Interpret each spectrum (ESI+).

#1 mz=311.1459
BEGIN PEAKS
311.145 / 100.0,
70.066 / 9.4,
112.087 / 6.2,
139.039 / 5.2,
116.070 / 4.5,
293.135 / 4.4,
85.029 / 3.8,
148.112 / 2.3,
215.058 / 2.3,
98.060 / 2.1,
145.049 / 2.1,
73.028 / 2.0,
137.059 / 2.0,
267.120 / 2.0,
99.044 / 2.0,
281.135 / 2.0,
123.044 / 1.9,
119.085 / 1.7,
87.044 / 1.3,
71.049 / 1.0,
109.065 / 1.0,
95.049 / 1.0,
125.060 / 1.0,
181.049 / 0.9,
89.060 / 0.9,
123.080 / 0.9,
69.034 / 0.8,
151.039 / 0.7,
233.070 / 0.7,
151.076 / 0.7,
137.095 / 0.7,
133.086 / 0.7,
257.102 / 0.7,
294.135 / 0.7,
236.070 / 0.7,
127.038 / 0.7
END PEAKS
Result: Precursor loses H2O to 293.135, CH2O to 281.135. Fragments with one fitting formula: 148.112 C10H14N+, 119.085 C9H11+, 116.070 C5H10NO2+, 89.060 C4H9O2+, 87.044 C4H7O2+, 85.029 C4H5O2+, 73.028 C3H5O2+, 70.066 C4H8N+. Elutes at 1.5 min.

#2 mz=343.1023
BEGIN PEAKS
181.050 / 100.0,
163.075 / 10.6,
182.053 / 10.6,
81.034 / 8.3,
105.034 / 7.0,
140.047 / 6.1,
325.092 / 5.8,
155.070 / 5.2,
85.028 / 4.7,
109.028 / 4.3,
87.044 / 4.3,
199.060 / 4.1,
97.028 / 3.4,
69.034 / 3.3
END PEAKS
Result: [M+H-H2O]+ of C15H20O10; a weak lead is COc1cc(C(=O)OCC2OC(O)C(O)C(O)C2O)cc(OC)c1O or something close to it. Likely class: Tannins. Elutes at 1.5 min.
Peak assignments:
325.092: C15H17O8+ (loss of H2O)
199.060: C9H11O5+ (loss of C6H8O4)
181.050: C9H9O4+ (loss of C6H10O5)
163.075: C10H11O2+ (loss of C5H8O7)
155.070: C8H11O3+ (loss of C7H8O6)
109.028: C6H5O2+
105.034: C7H5O+
87.044: C4H7O2+
85.028: C4H5O2+
81.034: C5H5O+
Chance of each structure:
55% COc1cc(C(=O)OCC2OC(O)C(O)C(O)C2O)cc(OC)c1O as [M+H-H2O]+
9% Benzoic acid + 1O, 2MeO, O-Hex, COc1cc(C(=O)OC2OC(CO)C(O)C(O)C2O)cc(OC)c1O as [M+H-H2O]+
3% COc1cc2cc(OC)c1OC1OC(COC2=O)C(O)C(O)C1O as [M+H]+
33% none of these

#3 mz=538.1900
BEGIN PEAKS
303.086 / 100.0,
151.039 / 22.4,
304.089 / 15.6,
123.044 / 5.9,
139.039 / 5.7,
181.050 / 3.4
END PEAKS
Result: Formula candidates: C25H32NO12+ (95% of fragment height). Elutes at 1.5 min.

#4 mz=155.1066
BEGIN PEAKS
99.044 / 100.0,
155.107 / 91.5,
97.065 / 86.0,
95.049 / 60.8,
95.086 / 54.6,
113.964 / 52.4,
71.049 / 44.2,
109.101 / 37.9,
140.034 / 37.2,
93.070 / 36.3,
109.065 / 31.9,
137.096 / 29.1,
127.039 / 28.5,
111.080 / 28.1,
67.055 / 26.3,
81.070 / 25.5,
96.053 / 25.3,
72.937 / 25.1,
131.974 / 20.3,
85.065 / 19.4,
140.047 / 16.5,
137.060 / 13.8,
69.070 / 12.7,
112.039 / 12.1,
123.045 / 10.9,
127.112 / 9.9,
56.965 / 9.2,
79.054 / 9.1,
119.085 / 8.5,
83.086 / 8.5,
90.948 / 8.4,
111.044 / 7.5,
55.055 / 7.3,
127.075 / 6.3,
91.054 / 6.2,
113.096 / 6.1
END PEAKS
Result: Ion C9H15O2+, likely [M+H]+ of C9H14O2; structure open. Elutes at 1.5 min.
Peak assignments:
155.107: C9H15O2+ (precursor)
137.096: C9H13O+ (loss of H2O)
127.112: C8H15O+ (loss of CO)
127.075: C7H11O2+ (loss of C2H4)
119.085: C9H11+ (loss of 2 H2O)
113.096: C7H13O+ (loss of C2H2O)
111.080: C7H11O+ (loss of C2H4O)
111.044: C6H7O2+ (loss of C3H8)
109.101: C8H13+ (loss of CH2O2)
109.065: C7H9O+ (loss of C2H6O)
99.044: C5H7O2+ (loss of C4H8)
97.065: C6H9O+ (loss of C3H6O)
95.086: C7H11+ (loss of C2H4O2)
95.049: C6H7O+ (loss of C3H8O)
93.070: C7H9+ (loss of C2H6O2)
91.054: C7H7+ (loss of C2H8O2)
85.065: C5H9O+ (loss of C4H6O)
83.086: C6H11+ (loss of C3H4O2)
81.070: C6H9+ (loss of C3H6O2)
79.054: C6H7+ (loss of C3H8O2)
71.049: C4H7O+ (loss of C5H8O)
69.070: C5H9+ (loss of C4H6O2)
67.055: C5H7+ (loss of C4H8O2)
55.055: C4H7+ (loss of C5H8O2)

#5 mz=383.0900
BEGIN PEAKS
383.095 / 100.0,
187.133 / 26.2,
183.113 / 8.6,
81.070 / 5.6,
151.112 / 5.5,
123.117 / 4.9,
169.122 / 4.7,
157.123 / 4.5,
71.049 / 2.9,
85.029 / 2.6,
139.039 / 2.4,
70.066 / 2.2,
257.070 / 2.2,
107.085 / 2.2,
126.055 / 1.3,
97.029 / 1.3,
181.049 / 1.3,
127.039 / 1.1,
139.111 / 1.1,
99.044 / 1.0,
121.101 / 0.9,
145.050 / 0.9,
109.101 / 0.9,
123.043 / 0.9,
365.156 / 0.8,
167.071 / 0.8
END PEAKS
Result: Fragments with one fitting formula: 123.117 C9H15+, 107.085 C8H11+, 85.029 C4H5O2+, 81.070 C6H9+, 70.066 C4H8N+. Formula candidates: C16H19N2O7S+ (100% of fragment height). Elutes at 1.6 min.

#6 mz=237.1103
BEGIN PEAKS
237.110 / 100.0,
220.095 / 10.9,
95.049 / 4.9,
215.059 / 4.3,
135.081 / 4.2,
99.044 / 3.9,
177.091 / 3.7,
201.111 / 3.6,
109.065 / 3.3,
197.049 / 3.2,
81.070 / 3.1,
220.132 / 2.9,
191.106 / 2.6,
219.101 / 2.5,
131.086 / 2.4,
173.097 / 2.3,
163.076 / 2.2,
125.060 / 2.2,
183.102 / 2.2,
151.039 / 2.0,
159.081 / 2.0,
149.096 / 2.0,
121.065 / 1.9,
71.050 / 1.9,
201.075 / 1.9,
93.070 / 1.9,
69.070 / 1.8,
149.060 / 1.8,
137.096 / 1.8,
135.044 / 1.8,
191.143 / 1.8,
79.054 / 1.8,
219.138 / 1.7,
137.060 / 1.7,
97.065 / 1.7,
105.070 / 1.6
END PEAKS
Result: Ion C11H18NaO4+, likely [M+Na]+ of C11H18O4; structure open. A better scan would help confirm this. Elutes at 1.6 min.
Peak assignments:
237.110: C11H18NaO4+ (precursor)
183.102: C10H15O3+ (loss of CH3NaO)
177.091: C11H13O2+ (loss of H5NaO2)
163.076: C10H11O2+ (loss of CH7NaO2)
159.081: C11H11O+ (loss of H7NaO3)
149.096: C10H13O+ (loss of CH5NaO3)
149.060: C9H9O2+ (loss of C2H9NaO2)
137.096: C9H13O+ (loss of C2H5NaO3)
137.060: C8H9O2+ (loss of C3H9NaO2)
135.081: C9H11O+ (loss of C2H7NaO3)
135.044: C8H7O2+ (loss of C3H11NaO2)
131.086: C10H11+ (loss of CH7NaO4)
125.060: C7H9O2+ (loss of C4H9NaO2)
121.065: C8H9O+ (loss of C3H9NaO3)
109.065: C7H9O+ (loss of C4H9NaO3)
105.070: C8H9+ (loss of C3H9NaO4)
99.044: C5H7O2+ (loss of C6H11NaO2)
97.065: C6H9O+ (loss of C5H9NaO3)
95.049: C6H7O+ (loss of C5H11NaO3)
93.070: C7H9+ (loss of C4H9NaO4)
81.070: C6H9+ (loss of C5H9NaO4)
79.054: C6H7+ (loss of C5H11NaO4)
71.050: C4H7O+ (loss of C7H11NaO3)
69.070: C5H9+ (loss of C6H9NaO4)

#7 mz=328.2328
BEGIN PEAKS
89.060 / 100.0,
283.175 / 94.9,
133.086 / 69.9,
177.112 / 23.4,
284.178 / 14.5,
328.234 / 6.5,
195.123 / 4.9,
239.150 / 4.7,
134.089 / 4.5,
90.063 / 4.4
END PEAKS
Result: Tentatively CCOCCOCCOCCOCCOCCOCCO (C14H30O7, [M+NH4]+). Likely class: Organooxygen compounds. Elutes at 1.6 min.
Peak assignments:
328.234: C14H34NO7+ (precursor)
283.175: C12H27O7+ (loss of C2H7N)
239.150: C10H23O6+ (loss of C4H11NO)
195.123: C8H19O5+ (loss of C6H15NO2)
177.112: C8H17O4+ (loss of C6H17NO3)
133.086: C6H13O3+ (loss of C8H21NO4)
89.060: C4H9O2+
Chance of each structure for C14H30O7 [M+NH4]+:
62% CCOCCOCCOCCOCCOCCOCCO
38% none of these

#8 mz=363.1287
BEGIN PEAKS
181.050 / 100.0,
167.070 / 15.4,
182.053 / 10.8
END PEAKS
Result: Ion C15H23O10+, likely [M+H]+ of C15H22O10; structure open. Elutes at 1.6 min.
Peak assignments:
181.050: C9H9O4+ (loss of C6H14O6)
167.070: C9H11O3+ (loss of C6H12O7)
Chance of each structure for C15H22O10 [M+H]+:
49% 2,3,4,5,6-pentahydroxyhexyl 4-hydroxy-3,5-dimethoxybenzoate, COc1cc(C(=O)OCC(O)C(O)C(O)C(O)CO)cc(OC)c1O
4% COc1cc(C(=O)C(O)C(O)C(O)C(O)C(O)CO)cc(OC)c1O (in silico)
47% none of these

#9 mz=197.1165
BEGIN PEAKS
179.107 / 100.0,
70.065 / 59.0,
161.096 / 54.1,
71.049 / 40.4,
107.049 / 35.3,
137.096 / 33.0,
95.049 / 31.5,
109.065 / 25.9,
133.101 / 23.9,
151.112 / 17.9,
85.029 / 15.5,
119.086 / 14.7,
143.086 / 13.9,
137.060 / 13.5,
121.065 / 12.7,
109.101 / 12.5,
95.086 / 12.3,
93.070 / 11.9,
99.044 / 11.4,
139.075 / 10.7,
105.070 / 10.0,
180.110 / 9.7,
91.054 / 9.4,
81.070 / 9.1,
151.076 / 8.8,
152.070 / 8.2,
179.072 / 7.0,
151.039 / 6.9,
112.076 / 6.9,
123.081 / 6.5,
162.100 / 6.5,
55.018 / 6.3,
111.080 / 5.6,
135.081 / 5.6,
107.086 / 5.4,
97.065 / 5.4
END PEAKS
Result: Precursor loses H2O to 179.107, 2 H2O to 161.096, C2H4O2 to 137.096, CH2O2 + H2O to 133.101. Fragments with one fitting formula: 133.101 C10H13+, 119.086 C9H11+, 109.101 C8H13+, 107.086 C8H11+, 105.070 C8H9+, 95.086 C7H11+, 93.070 C7H9+, 91.054 C7H7+, 85.029 C4H5O2+, 81.070 C6H9+, 55.018 C3H3O+. Elutes at 1.6 min.

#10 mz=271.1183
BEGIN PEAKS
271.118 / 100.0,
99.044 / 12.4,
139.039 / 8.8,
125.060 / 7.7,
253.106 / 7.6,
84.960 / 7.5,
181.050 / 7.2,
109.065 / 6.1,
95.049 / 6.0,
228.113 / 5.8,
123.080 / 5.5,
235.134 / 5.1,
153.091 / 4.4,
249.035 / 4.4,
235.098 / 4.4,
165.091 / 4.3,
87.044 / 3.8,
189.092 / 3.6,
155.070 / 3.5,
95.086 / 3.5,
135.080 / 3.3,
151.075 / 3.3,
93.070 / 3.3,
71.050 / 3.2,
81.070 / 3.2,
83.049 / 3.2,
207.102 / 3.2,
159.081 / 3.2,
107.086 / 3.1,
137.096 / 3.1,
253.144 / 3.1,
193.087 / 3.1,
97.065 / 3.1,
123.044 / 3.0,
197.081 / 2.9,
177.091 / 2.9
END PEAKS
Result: Best ion formula, uncertain: C13H19O6+. Elutes at 1.6 min.
Peak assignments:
271.118: C13H19O6+ (precursor)
253.106: C13H17O5+ (loss of H2O)
235.098: C13H15O4+ (loss of 2 H2O)
207.102: C12H15O3+ (loss of CH2O2 + H2O)
197.081: C10H13O4+ (loss of C3H6O2)
193.087: C11H13O3+ (loss of C2H6O3)
189.092: C12H13O2+ (loss of CH6O4)
181.050: C9H9O4+ (loss of C4H10O2)
177.091: C11H13O2+ (loss of C2H6O4)
165.091: C10H13O2+ (loss of C3H6O4)
159.081: C11H11O+ (loss of C2H8O5)
155.070: C8H11O3+ (loss of C5H8O3)
153.091: C9H13O2+ (loss of C4H6O4)
151.075: C9H11O2+ (loss of C4H8O4)
139.039: C7H7O3+ (loss of C6H12O3)
137.096: C9H13O+ (loss of C4H6O5)
135.080: C9H11O+ (loss of C4H8O5)
125.060: C7H9O2+ (loss of C6H10O4)
123.044: C7H7O2+ (loss of C6H12O4)
109.065: C7H9O+ (loss of C6H10O5)
107.086: C8H11+ (loss of C5H8O6)
99.044: C5H7O2+ (loss of C8H12O4)
97.065: C6H9O+ (loss of C7H10O5)
95.086: C7H11+ (loss of C6H8O6)
95.049: C6H7O+ (loss of C7H12O5)
93.070: C7H9+ (loss of C6H10O6)
87.044: C4H7O2+ (loss of C9H12O4)
83.049: C5H7O+ (loss of C8H12O5)
81.070: C6H9+ (loss of C7H10O6)
71.050: C4H7O+

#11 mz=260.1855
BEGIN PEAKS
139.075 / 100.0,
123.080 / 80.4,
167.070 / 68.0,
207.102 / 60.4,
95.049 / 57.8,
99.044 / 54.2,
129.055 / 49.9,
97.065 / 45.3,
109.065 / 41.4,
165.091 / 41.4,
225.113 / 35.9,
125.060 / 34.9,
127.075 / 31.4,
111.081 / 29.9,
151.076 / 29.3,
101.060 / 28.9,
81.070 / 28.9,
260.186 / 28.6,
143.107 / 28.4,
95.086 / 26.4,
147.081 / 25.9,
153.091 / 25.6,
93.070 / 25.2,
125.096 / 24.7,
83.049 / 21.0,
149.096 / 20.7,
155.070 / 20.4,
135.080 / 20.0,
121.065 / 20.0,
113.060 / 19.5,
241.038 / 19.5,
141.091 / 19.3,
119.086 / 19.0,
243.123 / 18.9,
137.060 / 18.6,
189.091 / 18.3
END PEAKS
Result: Ion C13H26NO4+, likely [M+NH4]+ of C13H22O4; structure open. A better scan would help confirm this. Elutes at 1.6 min.
Peak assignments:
260.186: C13H26NO4+ (precursor)
165.091: C10H13O2+ (loss of C3H13NO2)
149.096: C10H13O+ (loss of C3H13NO3)
147.081: C10H11O+ (loss of C3H15NO3)
143.107: C8H15O2+ (loss of C5H11NO2)
141.091: C8H13O2+ (loss of C5H13NO2)
139.075: C8H11O2+ (loss of C5H15NO2)
137.060: C8H9O2+ (loss of C5H17NO2)
135.080: C9H11O+ (loss of C4H15NO3)
129.055: C6H9O3+ (loss of C7H17NO)
127.075: C7H11O2+ (loss of C6H15NO2)
125.096: C8H13O+ (loss of C5H13NO3)
125.060: C7H9O2+ (loss of C6H17NO2)
121.065: C8H9O+ (loss of C5H17NO3)
119.086: C9H11+ (loss of C4H15NO4)
113.060: C6H9O2+ (loss of C7H17NO2)
111.081: C7H11O+ (loss of C6H15NO3)
109.065: C7H9O+ (loss of C6H17NO3)
101.060: C5H9O2+ (loss of C8H17NO2)
99.044: C5H7O2+ (loss of C8H19NO2)
97.065: C6H9O+ (loss of C7H17NO3)
95.086: C7H11+ (loss of C6H15NO4)
95.049: C6H7O+ (loss of C7H19NO3)
93.070: C7H9+ (loss of C6H17NO4)
83.049: C5H7O+ (loss of C8H19NO3)
81.070: C6H9+ (loss of C7H17NO4)

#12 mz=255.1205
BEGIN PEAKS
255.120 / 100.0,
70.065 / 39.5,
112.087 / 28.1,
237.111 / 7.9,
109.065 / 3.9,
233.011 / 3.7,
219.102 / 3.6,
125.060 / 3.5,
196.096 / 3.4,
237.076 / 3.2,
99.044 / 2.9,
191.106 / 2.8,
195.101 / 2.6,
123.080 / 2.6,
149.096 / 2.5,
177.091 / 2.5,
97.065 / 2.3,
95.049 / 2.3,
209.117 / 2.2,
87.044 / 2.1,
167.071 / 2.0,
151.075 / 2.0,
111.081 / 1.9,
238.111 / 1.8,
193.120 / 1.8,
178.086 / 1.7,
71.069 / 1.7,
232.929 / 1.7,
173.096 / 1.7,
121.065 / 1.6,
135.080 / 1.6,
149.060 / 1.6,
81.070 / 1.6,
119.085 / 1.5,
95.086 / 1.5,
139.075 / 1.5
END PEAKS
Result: Precursor loses H2O to 237.111. Fragments with one fitting formula: 87.044 C4H7O2+, 70.065 C4H8N+. Elutes at 1.6 min.

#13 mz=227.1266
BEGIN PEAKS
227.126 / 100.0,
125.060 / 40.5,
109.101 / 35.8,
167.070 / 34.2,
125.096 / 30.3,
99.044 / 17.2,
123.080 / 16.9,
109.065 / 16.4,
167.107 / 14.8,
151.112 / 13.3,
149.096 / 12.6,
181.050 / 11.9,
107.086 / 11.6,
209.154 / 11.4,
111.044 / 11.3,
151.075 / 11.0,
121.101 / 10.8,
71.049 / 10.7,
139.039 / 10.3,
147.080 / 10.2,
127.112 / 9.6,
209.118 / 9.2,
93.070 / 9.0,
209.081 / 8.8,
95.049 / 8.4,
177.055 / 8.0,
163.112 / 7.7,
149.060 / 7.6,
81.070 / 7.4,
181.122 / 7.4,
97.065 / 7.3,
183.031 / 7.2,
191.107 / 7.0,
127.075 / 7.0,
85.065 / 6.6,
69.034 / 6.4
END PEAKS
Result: Precursor loses H2O to 209.118, C2H4O2 to 167.107, CH2O2 + H2O to 163.112, C6H10O4 to 81.070. Formula candidates: C12H19O4+ (91% of fragment height). Assuming C12H19O4+: main product ions: 209.118 C12H17O3+, 191.107 C12H15O2+, 181.122 C11H17O2+, 167.107 C10H15O2+, 167.070 C9H11O3+, 163.112 C11H15O+, 151.112 C10H15O+, 151.075 C9H11O2+, 149.096 C10H13O+, 149.060 C9H9O2+, 147.080 C10H11O+, 139.039 C7H7O3+, 127.112 C8H15O+, 127.075 C7H11O2+, 125.096 C8H13O+, 125.060 C7H9O2+, 121.101 C9H13+, 111.044 C6H7O2+, 109.101 C8H13+, 109.065 C7H9O+, 107.086 C8H11+, 99.044 C5H7O2+, 97.065 C6H9O+, 95.049 C6H7O+, 93.070 C7H9+, 85.065 C5H9O+, 81.070 C6H9+, 71.049 C4H7O+, 69.034 C4H5O+. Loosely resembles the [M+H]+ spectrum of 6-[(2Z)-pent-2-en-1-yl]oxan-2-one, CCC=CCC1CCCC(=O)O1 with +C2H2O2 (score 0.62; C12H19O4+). Elutes at 1.6 min.

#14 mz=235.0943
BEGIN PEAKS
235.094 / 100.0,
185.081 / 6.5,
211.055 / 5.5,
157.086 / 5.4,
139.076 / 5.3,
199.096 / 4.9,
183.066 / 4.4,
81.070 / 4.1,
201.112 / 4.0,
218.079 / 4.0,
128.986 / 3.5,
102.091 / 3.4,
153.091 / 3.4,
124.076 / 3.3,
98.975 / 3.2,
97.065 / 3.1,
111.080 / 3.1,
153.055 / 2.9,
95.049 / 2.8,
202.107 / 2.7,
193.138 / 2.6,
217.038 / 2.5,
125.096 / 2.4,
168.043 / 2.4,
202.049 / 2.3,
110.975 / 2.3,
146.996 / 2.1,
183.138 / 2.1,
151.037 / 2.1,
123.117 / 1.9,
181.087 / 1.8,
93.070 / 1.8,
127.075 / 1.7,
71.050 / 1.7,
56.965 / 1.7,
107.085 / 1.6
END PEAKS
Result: Ion C11H16NaO4+, likely [M+Na]+ of C11H16O4; structure open. Elutes at 1.6 min.
Peak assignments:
235.094: C11H16NaO4+ (precursor)
199.096: C10H15O4+ (loss of CHNa)
185.081: C9H13O4+ (loss of C2H3Na)
183.066: C9H11O4+ (loss of C2H5Na)
181.087: C10H13O3+ (loss of CH3NaO)
157.086: C8H13O3+ (loss of C3H3NaO)
153.091: C9H13O2+ (loss of C2H3NaO2)
153.055: C8H9O3+ (loss of C3H7NaO)
151.037: C6H8NaO3+ (loss of C5H8O)
139.076: C8H11O2+ (loss of C3H5NaO2)
127.075: C7H11O2+ (loss of C4H5NaO2)
125.096: C8H13O+ (loss of C3H3NaO3)
123.117: C9H15+ (loss of C2HNaO4)
111.080: C7H11O+ (loss of C4H5NaO3)
107.085: C8H11+ (loss of C3H5NaO4)
97.065: C6H9O+ (loss of C5H7NaO3)
95.049: C6H7O+ (loss of C5H9NaO3)
93.070: C7H9+ (loss of C4H7NaO4)
81.070: C6H9+ (loss of C5H7NaO4)
71.050: C4H7O+ (loss of C7H9NaO3)

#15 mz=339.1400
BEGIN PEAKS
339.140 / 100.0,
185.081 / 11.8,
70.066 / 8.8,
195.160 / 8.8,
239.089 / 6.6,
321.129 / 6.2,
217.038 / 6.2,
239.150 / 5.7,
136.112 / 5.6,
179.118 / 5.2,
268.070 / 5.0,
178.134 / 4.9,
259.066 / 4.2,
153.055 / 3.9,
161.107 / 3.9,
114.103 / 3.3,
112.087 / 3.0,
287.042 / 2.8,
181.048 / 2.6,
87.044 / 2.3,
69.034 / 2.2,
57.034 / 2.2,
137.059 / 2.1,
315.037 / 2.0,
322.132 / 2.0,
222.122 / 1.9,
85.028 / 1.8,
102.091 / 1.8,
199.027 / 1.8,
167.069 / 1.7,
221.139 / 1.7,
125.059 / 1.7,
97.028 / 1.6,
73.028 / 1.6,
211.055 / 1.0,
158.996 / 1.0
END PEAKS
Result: Precursor loses H2O to 321.129. Fragments with one fitting formula: 136.112 C9H14N+, 87.044 C4H7O2+, 85.028 C4H5O2+, 73.028 C3H5O2+, 70.066 C4H8N+, 57.034 C3H5O+. Elutes at 1.6 min.

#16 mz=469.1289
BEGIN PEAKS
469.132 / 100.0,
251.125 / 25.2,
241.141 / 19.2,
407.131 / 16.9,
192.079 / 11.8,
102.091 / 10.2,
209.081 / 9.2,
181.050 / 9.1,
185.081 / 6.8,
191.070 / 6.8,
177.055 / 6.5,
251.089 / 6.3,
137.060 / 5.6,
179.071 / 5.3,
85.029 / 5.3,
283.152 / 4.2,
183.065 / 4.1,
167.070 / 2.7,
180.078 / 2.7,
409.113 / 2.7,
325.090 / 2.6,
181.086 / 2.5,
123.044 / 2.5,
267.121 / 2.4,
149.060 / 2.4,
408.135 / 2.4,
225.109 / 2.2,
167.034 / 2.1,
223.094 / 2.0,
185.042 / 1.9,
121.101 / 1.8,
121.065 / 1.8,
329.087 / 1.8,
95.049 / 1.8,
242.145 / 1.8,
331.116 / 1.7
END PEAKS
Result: Ion C19H26NaO12+, likely [M+Na]+ of C19H26O12; structure open. Elutes at 1.7 min.
Peak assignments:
469.132: C19H26NaO12+ (precursor)
407.131: C18H24NaO9+ (loss of CH2O3)
329.087: C14H17O9+ (loss of C5H9NaO3)
251.125: C12H20NaO4+
251.089: C11H16NaO5+
241.141: C11H22NaO4+
225.109: C10H18NaO4+
223.094: C10H16NaO4+
209.081: C11H13O4+
191.070: C11H11O3+
185.081: C9H13O4+
185.042: C6H10NaO5+
183.065: C9H11O4+
181.086: C10H13O3+
181.050: C9H9O4+
179.071: C10H11O3+
177.055: C10H9O3+
167.070: C9H11O3+
167.034: C8H7O4+
149.060: C9H9O2+
137.060: C8H9O2+
123.044: C7H7O2+
121.101: C9H13+
121.065: C8H9O+
95.049: C6H7O+
85.029: C4H5O2+
Chance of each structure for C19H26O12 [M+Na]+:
28% COc1cc(OC2OC(COC(=O)CC(C)(O)CC(=O)O)C(O)C(O)C2O)ccc1O
72% none of these

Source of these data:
Organism: Homo sapiens
MS platform: Q Exactive
Material: arm skin swab
Extract: ethanol-water (9:1)
Method: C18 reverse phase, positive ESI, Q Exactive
